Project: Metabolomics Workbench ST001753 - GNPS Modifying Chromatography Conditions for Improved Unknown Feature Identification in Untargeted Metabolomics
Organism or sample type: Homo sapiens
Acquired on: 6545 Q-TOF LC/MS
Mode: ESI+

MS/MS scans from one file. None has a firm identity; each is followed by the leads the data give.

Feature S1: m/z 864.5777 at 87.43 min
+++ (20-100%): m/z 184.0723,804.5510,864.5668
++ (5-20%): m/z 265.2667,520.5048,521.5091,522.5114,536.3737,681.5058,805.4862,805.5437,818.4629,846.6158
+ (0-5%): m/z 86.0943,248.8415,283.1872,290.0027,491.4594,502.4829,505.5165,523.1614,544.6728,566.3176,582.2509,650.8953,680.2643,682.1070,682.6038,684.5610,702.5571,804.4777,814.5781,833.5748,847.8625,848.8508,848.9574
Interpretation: Tentative composition C48H83NO10P+. Confidence 0.57.
Assigned peaks: 184.0723: C5H15NO4P+; 520.5048: C34H66NO2+; 521.5091: C38H65+; 702.5571: C43H77NO4P+; 804.5510: C46H79NO8P+ (C2H4O2 lost); 864.5668: C48H83NO10P+ precursor

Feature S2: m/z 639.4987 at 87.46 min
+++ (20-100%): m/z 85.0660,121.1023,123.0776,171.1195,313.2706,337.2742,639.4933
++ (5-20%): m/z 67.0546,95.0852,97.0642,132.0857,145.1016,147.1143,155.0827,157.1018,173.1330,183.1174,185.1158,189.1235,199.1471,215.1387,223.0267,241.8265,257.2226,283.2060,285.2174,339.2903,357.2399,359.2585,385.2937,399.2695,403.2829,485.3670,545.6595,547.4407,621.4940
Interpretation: By mass alone: 173.1330 C13H17+, 157.1018 C12H13+, 145.1016 C11H13+, 95.0852 C7H11+, 67.0546 C5H7+.

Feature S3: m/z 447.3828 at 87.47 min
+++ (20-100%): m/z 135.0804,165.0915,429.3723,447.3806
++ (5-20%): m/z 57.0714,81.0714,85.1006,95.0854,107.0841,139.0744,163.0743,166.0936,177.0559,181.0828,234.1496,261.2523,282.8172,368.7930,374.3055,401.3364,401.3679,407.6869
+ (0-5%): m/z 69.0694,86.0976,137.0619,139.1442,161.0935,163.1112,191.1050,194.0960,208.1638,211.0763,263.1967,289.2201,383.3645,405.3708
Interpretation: C29H51O3+; most likely C29H50O3 as [M+H]+. No structure assigned. Confidence 0.77.
Chance of each structure for C29H50O3 [M+H]+: Cc1c(O)c(C)c2c(c1CO)OC(C)(CCCC(C)CCCC(C)CCCC(C)C)CC2, p=0.10; Cc1c(C)c2c(c(C)c1O)CCC(C)(CCCC(C)CC(O)CC(C)CCCC(C)C)O2, p=0.09; Tocopherylquinone, CC1=C(C)C(=O)C(CCC(C)(O)CCCC(C)CCCC(C)CCCC(C)C)=C(C)C1=O, p=0.06; Cc1c(C)c2c(c(C)c1O)CCC(C)(CCCC(C)CCCC(C)CCC(O)C(C)C)O2, p=0.05; 13-hydroxy-alpha-tocopherol, Cc1c(C)c2c(c(C)c1O)CCC(C)(CCCC(C)CCCC(C)CCCC(C)CO)O2, p=0.05; not listed, p=0.65
Assigned peaks: 69.0694: C5H9+; 85.1006: C6H13+; 95.0854: C7H11+; 107.0841: C8H11+; 135.0804: C9H11O+; 139.0744: C8H11O2+; 163.0743: C10H11O2+; 163.1112: C11H15O+; 165.0915: C10H13O2+; 405.3708: C27H49O2+ (C2H2O lost); 429.3723: C29H49O2+ (H2O lost); 447.3806: C29H51O3+ precursor
